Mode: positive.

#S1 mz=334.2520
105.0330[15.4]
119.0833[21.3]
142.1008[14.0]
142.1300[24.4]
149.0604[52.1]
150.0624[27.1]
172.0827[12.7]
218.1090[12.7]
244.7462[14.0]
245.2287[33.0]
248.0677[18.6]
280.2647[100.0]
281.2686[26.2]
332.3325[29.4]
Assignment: No formula scored well. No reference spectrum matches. Eluted at 7.6 min.

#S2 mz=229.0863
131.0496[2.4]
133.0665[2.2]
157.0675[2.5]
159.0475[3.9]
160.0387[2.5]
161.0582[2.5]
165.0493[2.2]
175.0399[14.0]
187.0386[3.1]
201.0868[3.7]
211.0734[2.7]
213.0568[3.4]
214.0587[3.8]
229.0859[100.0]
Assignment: Ion formula C14H13O3+; adduct and structure open. Eluted at 7.6 min.

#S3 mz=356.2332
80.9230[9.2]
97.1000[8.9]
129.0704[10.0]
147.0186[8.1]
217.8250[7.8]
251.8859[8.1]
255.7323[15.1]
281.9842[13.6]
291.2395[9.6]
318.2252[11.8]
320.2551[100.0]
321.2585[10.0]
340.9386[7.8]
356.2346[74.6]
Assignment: Losses from the precursor: HCl to 320.2551. Small ions: 129.0704 C10H9+, 97.1000 C7H13+. No formula scored well. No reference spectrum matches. Eluted at 7.6 min.

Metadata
Sample origin: Citrus sinensis
Instrument: maXis 4G
Preparation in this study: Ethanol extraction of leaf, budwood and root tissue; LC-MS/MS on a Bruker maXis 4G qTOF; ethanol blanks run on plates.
Sample: genotype: rootstock Swingle; extract: ethanol; material: Budwood; disease rating: 4.5; health: Sick; strain: Valencia scion; setting: orchard grove
Study: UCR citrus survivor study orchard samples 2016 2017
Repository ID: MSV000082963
